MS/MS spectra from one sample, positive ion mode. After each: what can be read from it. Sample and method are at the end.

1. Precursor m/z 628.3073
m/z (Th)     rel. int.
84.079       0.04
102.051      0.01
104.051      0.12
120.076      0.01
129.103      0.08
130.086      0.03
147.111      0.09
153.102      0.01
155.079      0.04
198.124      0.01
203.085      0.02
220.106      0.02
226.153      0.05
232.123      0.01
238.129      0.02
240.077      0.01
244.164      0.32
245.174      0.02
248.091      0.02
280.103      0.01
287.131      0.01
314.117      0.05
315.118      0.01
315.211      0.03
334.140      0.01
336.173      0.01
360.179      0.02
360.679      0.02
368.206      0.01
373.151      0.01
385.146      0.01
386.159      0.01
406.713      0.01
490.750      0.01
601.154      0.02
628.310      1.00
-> Ion C27H46N7O8S+, likely [M+H]+ of C27H45N7O8S; structure open. Likely class: Polypeptides. This scan alone may not settle the call. RT = 1.6 min.
Chance of each structure for C27H45N7O8S [M+H]+: CSCCC(NC(=O)C(C)NC(=O)C1CCC(=O)N1)C(=O)NC(C)C(=O)N1CCCC1C(=O)NC(CCCCN)C(=O)O (in silico), p=18% | something else, p=82%

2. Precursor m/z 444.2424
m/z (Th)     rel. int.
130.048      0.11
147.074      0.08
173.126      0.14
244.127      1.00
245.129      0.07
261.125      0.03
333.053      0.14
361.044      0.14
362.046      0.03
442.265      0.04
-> Ion C19H34N5O7+, likely [M+H]+ of C19H33N5O7; structure open. This scan alone may not settle the call. RT = 1.4 min

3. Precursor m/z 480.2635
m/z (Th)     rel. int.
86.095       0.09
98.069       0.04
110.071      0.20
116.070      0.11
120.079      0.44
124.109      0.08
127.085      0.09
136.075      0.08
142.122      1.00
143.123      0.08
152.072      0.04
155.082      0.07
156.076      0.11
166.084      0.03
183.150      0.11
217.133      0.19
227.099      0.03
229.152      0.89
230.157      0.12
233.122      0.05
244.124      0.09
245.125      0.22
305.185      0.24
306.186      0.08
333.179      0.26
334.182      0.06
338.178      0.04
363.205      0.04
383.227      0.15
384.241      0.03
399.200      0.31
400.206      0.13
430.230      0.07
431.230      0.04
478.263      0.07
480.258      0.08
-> Low-mass fragments fit 116.070 C5H10NO2+, 86.095 C5H12N+. Formula: undetermined. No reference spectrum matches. RT = 2.9 min

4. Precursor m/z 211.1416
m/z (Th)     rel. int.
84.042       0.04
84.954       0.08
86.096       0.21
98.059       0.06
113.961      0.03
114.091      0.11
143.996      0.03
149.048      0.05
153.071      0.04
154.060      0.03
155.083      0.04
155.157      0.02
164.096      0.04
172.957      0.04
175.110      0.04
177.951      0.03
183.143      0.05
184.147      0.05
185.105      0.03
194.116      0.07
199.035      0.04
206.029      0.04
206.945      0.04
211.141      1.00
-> Precursor loses NH3 to 194.116. Low-mass fragments fit 86.096 C5H12N+. Formula: undetermined. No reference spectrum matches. RT = 13.0 min

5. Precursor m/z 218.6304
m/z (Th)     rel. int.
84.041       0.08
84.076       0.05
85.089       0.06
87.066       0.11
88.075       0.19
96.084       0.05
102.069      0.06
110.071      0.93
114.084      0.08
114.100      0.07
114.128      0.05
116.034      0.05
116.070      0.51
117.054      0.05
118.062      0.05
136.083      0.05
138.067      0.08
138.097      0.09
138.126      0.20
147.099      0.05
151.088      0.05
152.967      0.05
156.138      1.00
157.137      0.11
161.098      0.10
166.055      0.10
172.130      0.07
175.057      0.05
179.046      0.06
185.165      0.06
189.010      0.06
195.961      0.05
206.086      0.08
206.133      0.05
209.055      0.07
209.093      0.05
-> Formula: undetermined. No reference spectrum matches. RT = 0.8 min

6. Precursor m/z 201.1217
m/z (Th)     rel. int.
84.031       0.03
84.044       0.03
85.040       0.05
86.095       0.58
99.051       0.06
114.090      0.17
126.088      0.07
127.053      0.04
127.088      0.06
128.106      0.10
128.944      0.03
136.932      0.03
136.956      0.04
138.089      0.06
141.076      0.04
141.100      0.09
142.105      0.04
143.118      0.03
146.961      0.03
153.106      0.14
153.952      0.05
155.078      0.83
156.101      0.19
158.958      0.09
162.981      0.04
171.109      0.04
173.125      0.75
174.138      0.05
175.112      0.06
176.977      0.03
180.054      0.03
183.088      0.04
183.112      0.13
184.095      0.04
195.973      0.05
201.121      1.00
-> Precursor loses H2O to 183.112, CO to 173.125, CH3NO to 156.101, C2H6O to 155.078. The ion is C9H17N2O3+. This scan alone may not settle the call. RT = 1.0 min

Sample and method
Source given for the study: Escherichia coli
Instrument: maXis 4G
Material: culture supernatant
Medium: tryptic soy broth
Extract: solid-phase extraction, methanol eluate
Dataset: AMG Bloom Attack
Repository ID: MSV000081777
